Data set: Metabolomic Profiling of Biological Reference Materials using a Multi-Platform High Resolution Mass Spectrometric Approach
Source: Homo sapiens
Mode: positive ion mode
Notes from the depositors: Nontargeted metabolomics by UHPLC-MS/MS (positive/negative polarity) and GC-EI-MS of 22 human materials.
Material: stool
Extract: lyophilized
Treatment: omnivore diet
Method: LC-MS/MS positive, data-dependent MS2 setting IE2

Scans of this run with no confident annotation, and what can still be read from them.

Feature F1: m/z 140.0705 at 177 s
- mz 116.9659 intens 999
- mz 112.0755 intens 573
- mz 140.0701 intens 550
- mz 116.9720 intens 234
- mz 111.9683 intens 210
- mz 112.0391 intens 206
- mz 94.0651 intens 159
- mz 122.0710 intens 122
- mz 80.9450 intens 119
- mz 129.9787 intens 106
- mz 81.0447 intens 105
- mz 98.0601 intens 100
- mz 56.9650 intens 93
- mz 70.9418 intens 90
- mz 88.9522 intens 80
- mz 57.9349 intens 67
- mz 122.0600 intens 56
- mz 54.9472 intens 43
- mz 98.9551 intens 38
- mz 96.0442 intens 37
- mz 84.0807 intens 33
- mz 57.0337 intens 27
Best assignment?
Tentative composition C7H10NO2+.

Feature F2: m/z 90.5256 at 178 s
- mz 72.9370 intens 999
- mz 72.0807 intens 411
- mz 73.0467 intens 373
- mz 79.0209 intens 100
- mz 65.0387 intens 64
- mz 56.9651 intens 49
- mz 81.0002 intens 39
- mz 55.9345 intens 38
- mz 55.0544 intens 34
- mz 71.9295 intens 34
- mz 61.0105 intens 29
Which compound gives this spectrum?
No annotation.

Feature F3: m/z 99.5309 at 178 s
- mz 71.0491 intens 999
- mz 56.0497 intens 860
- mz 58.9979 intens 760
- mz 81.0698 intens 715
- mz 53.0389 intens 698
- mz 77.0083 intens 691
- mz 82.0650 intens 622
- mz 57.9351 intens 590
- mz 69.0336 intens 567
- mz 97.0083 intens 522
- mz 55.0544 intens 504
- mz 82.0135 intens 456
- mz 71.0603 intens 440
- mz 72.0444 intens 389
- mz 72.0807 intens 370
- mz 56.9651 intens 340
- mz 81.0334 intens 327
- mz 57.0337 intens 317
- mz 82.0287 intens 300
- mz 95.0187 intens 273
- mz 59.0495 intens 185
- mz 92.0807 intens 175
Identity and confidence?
Unknown.

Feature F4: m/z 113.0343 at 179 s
- mz 113.0343 intens 999 C4H5N2O2+ precursor
- mz 70.0287 intens 285 C3H4NO+ (loss of HNCO)
- mz 96.0078 intens 164 C4H2NO2+ (loss of NH3)
- mz 95.0238 intens 20 C4H3N2O+ (loss of H2O)
- mz 71.9401 intens 10
- mz 71.9292 intens 7
- mz 67.0543 intens 7
What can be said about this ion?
Likely Uracil, O=c1cc[nH]c(=O)[nH]1 (C4H4N2O2, [M+H]+). Class: Diazines.
Possible structures for C4H4N2O2 [M+H]+ (probability): 0.79 Uracil, O=c1cc[nH]c(=O)[nH]1; 0.21 not listed

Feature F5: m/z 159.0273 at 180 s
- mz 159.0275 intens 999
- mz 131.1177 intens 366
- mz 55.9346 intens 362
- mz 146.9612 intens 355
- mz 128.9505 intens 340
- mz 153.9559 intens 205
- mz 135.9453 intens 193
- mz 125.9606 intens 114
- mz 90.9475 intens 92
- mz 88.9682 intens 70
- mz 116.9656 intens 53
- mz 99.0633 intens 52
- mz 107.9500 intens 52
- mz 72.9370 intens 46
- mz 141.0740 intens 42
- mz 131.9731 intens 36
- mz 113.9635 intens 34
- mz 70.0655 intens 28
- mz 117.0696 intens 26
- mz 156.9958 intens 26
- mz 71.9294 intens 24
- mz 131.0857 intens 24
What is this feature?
Reads as inorganic or metal-containing ion.

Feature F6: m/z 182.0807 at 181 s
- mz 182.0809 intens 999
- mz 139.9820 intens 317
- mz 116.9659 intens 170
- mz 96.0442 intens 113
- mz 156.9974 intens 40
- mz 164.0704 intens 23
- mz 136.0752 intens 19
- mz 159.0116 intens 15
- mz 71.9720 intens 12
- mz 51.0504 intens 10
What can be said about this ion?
The ion is C9H12NO3+. A better scan would help confirm this.

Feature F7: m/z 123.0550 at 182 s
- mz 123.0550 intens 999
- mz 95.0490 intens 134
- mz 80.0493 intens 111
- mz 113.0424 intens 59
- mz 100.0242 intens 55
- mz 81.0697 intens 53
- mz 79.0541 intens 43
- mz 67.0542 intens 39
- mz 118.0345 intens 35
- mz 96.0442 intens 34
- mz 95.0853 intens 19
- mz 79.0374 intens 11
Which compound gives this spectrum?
C6H7N2O+; most likely C6H6N2O as [M+H]+. No structure assigned.

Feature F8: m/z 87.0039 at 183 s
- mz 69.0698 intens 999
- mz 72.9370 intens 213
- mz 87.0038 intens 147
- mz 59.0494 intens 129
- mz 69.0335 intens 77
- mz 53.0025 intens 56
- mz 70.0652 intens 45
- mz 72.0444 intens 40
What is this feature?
Not annotated.

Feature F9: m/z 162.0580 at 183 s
- mz 116.0526 intens 999 C5H10NS+ (loss of CH2O2)
- mz 162.0577 intens 619 C6H12NO2S+ precursor
- mz 120.0112 intens 315 C3H6NO2S+ (loss of C3H6)
- mz 74.0057 intens 55 C2H4NS+ (loss of C4H8O2)
- mz 145.0313 intens 41 C6H9O2S+ (loss of NH3)
- mz 126.0537 intens 22
- mz 116.0164 intens 21
What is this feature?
Tentatively S-allyl-L-cysteine, C=CCSCC(N)C(=O)O (C6H11NO2S, [M+H]+). Class: Carboxylic acids and derivatives.
Possible structures for C6H11NO2S [M+H]+ (probability): 0.58 S-allyl-L-cysteine, C=CCSCC(N)C(=O)O; 0.05 6-methylthiomorpholine-3-carboxylic acid, CC1CNC(C(=O)O)CS1; 0.03 5-methylthiomorpholine-3-carboxylic acid, CC1CSCC(C(=O)O)N1; 0.34 not listed

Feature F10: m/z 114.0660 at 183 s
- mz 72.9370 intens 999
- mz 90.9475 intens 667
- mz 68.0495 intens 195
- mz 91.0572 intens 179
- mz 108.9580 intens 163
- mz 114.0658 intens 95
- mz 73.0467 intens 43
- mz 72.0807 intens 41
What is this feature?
The ion is C4H8N3O+. A better scan would help confirm this. Much of the strong signal is not assigned to this ion.

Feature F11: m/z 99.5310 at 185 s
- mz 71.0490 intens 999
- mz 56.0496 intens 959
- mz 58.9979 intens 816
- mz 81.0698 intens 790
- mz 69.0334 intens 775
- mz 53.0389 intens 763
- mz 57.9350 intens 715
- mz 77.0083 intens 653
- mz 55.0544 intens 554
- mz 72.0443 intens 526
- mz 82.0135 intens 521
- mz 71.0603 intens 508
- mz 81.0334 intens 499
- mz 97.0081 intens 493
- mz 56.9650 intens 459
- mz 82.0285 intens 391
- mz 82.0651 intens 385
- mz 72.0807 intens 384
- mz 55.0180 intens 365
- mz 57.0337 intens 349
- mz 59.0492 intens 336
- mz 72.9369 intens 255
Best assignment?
No annotation.

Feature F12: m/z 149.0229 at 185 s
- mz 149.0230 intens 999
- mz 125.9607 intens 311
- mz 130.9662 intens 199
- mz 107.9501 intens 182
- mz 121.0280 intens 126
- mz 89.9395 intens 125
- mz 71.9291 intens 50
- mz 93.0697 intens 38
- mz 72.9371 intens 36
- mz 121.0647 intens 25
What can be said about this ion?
Reads as inorganic or metal-containing ion.

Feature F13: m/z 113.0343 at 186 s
- mz 113.0343 intens 999 C4H5N2O2+ precursor
- mz 70.0287 intens 287 C3H4NO+ (loss of HNCO)
- mz 96.0077 intens 174 C4H2NO2+ (loss of NH3)
- mz 95.0238 intens 23 C4H3N2O+ (loss of H2O)
- mz 71.9400 intens 14
- mz 71.9292 intens 7
- mz 72.9371 intens 6
- mz 95.0127 intens 6
- mz 72.0443 intens 6
Annotation?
Likely Uracil, O=c1cc[nH]c(=O)[nH]1 (C4H4N2O2, [M+H]+). Class: Diazines.
Possible structures for C4H4N2O2 [M+H]+ (probability): 0.79 Uracil, O=c1cc[nH]c(=O)[nH]1; 0.21 not listed

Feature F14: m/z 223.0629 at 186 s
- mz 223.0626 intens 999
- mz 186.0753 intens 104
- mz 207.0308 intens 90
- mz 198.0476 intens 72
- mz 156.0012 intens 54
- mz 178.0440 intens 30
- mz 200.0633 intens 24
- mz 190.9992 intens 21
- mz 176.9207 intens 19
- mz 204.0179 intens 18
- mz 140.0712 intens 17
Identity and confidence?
Probably not a sample metabolite as such: magnesium adduct ion, MgC10H15O2S+.

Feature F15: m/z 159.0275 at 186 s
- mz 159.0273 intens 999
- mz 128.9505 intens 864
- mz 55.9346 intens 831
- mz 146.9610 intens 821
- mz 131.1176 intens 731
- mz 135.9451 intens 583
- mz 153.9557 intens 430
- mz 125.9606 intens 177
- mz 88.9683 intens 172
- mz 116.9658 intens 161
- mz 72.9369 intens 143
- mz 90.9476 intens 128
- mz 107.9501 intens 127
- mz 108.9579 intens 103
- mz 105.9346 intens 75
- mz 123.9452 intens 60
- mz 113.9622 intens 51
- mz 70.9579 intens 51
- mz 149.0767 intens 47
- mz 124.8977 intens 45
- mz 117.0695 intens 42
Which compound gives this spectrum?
Reads as inorganic or metal-containing ion.
